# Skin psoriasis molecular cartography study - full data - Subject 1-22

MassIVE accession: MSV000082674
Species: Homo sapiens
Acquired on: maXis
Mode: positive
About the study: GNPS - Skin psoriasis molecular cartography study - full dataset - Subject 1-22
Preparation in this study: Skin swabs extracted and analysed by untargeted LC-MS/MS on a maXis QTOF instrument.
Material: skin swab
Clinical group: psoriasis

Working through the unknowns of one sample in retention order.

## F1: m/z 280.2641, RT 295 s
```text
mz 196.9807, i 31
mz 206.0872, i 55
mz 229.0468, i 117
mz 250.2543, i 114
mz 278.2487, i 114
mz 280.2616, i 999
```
Best ion formula, uncertain: C18H34NO+.

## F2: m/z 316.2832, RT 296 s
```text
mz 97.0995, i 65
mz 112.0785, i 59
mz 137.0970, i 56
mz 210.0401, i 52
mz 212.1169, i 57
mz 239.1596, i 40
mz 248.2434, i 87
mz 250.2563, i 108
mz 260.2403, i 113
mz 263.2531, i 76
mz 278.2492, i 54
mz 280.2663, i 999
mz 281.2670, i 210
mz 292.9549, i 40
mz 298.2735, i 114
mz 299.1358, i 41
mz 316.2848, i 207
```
The ion is C18H38NO3+. This scan alone may not settle the call.

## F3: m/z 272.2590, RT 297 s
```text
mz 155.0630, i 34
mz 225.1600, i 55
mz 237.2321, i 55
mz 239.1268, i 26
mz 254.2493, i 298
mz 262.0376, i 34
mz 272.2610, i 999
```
Mass differences fit H2O to 254.2493. Ranked ion formulas (unconfirmed): C16H34NO2+, score 0.84. The first would be C16H33NO2 as [M+H]+. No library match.

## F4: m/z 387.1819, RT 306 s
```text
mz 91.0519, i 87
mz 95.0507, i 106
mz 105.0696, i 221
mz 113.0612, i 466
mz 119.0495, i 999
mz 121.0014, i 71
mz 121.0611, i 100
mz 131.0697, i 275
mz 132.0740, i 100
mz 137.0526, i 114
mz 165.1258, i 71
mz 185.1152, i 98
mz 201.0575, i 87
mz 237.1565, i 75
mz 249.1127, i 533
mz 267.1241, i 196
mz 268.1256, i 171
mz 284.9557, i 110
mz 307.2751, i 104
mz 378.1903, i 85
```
Best ion formula, uncertain: C22H27O6+. This scan alone may not settle the call. (p = 0.81).
Ranked candidates for C22H26O6 [M+H]+: Cc1ccc(C2OCC(C(O)C(O)C3COC(c4ccc(C)cc4)O3)O2)cc1 (28%); other (72%)
Annotated peaks: 268.1256 C21H16+•; 267.1241 C14H19O5+; 249.1127 C14H17O4+; 131.0697 C6H11O3+; 119.0495 C8H7O+; 105.0696 C8H9+

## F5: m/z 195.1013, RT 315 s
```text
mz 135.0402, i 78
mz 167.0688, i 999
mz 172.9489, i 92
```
Ion C11H15O3+, likely [M+H]+ of C11H14O3; structure open. (p = 0.89).
Annotated peaks: 167.0688 C9H11O3+ (C2H4 lost)

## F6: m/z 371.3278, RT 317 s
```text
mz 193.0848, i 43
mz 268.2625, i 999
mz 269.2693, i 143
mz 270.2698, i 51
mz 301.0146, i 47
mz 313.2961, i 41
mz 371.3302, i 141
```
Best ion formula, uncertain: C21H43N2O3+. (p = 0.77).
Annotated peaks: 371.3302 precursor; 268.2625 C17H34NO+

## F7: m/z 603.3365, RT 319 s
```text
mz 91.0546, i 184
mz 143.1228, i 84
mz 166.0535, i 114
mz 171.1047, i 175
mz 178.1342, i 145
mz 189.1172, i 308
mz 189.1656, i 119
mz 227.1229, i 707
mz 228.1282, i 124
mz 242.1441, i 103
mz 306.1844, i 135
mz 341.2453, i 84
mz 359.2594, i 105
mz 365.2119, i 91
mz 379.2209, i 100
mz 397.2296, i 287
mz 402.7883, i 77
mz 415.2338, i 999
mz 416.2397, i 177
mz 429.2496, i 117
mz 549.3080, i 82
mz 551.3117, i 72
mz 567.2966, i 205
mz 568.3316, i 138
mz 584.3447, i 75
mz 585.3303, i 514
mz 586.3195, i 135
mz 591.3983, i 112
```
Best ion formula, uncertain: C30H51O12+. This scan alone may not settle the call.

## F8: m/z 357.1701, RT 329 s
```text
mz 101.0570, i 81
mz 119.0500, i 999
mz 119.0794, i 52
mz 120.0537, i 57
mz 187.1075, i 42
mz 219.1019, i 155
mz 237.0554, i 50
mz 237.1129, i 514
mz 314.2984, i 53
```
Best ion formula, uncertain: C21H25O5+. This scan alone may not settle the call. (p = 0.78).
Annotated peaks: 237.1129 C13H17O4+; 219.1019 C13H15O3+; 119.0500 C8H7O+

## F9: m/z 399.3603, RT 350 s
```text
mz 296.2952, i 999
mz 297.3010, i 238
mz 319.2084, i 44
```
[M+H]+ of C23H46N2O3; probably pendecamaine, CCCCCCCCCCCCCCCC(=O)NCCC[N+](C)(C)CC(=O)[O-] or a near isomer. Class: Carboxylic acids and derivatives. (p = 0.80).
Ranked candidates for C23H46N2O3 [M+H]+: pendecamaine, CCCCCCCCCCCCCCCC(=O)NCCC[N+](C)(C)CC(=O)[O-] (80%); other (20%)
Annotated peaks: 296.2952 C19H38NO+

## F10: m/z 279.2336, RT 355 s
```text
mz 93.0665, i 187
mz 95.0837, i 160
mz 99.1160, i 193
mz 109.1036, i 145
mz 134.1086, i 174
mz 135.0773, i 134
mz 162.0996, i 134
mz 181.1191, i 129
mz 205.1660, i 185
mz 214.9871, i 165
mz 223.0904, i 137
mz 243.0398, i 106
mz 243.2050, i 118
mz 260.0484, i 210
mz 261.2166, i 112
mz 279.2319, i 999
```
Best ion formula, uncertain: C18H31O2+. This scan alone may not settle the call. Some main peaks are unassigned, so the spectrum may be mixed.

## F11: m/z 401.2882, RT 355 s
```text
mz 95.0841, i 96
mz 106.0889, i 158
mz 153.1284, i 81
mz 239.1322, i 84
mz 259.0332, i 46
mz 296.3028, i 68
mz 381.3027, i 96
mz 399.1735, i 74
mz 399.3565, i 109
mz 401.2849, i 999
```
Best ion formula, uncertain: C20H42NaO6+. This ion alone may not settle the call.

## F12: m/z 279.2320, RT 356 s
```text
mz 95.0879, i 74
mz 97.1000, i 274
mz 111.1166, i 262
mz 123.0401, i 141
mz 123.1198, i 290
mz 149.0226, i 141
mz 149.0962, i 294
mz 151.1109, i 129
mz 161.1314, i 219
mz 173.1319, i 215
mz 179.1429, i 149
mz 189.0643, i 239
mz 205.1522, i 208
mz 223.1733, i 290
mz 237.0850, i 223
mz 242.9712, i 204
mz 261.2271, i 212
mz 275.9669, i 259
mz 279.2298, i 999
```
Ion C18H31O2+, likely [M+H]+ of C18H30O2; structure open.

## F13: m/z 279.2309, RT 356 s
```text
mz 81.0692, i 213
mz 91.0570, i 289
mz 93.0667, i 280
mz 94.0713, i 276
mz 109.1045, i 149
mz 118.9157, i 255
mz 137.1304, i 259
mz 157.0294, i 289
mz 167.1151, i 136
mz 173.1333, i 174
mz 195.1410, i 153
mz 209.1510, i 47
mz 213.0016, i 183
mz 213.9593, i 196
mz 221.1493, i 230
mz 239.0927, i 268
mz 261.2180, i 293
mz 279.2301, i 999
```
Best ion formula, uncertain: C18H31O2+. Some main peaks are unassigned, so the spectrum may be mixed.

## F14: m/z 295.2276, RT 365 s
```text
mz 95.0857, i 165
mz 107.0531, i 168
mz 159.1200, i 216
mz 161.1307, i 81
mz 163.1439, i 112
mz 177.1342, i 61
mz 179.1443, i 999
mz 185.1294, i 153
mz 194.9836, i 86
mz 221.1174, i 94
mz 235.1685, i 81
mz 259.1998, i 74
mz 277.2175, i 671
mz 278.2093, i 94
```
Ion C18H31O3+, likely [M+H]+ of C18H30O3; structure open.

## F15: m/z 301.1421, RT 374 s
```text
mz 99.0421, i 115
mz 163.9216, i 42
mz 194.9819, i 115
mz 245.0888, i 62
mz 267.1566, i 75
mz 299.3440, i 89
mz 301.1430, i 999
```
Best ion formula, uncertain: C16H22NaO4+. This scan alone may not settle the call.

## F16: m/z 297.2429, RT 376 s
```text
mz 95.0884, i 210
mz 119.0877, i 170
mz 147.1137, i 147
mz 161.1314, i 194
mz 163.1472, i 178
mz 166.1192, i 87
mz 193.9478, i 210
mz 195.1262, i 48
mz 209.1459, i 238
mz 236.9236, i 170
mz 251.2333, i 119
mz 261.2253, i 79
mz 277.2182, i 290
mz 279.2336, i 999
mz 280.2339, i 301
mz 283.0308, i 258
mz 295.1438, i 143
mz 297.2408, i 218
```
Ion C18H33O3+, likely [M+H]+ of C18H32O3; structure open.

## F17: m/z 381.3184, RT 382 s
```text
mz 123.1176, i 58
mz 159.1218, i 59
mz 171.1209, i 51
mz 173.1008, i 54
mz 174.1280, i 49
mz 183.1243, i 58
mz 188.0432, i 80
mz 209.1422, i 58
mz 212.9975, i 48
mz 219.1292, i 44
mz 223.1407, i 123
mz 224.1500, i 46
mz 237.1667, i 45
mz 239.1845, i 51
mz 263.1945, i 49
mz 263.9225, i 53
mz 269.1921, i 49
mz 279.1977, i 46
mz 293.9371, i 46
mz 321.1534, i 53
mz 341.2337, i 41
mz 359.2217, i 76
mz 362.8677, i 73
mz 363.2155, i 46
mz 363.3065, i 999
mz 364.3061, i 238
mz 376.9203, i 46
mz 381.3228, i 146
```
Mass differences fit H2O to 363.3065. By mass alone: 123.1176 C9H15+. No confident formula. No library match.

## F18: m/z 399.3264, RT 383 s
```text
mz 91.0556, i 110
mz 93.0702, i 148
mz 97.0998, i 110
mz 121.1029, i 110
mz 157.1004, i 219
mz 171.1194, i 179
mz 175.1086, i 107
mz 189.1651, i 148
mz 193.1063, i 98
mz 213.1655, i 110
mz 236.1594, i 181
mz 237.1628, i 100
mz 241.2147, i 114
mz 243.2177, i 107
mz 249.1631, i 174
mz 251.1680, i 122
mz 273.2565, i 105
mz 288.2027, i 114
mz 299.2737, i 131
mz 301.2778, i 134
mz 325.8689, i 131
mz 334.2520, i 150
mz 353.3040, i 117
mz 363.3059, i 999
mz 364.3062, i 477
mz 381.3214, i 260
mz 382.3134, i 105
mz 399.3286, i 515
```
The ion is C27H43O2+.

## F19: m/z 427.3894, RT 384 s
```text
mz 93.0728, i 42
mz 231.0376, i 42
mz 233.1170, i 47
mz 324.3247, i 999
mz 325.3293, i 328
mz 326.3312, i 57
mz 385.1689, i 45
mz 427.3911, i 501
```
[M+H]+ of C25H50N2O3; a weak lead is carboxymethyl-dimethyl-[3-(octadecanoylamino)propyl]azanium, CCCCCCCCCCCCCCCCCC(=O)NCCC[N+](C)(C)CC(=O)[O-] or something close to it. This scan alone may not settle the call. (p = 0.55).
Ranked candidates for C25H50N2O3 [M+H]+: carboxymethyl-dimethyl-[3-(octadecanoylamino)propyl]azanium, CCCCCCCCCCCCCCCCCC(=O)NCCC[N+](C)(C)CC(=O)[O-] (55%); CC(C)CCCCCCCCCCCCCCC(=O)NCCC[N+](C)(C)CC(=O)[O-] (4%); other (41%)
Annotated peaks: 427.3911 precursor; 324.3247 C21H42NO+
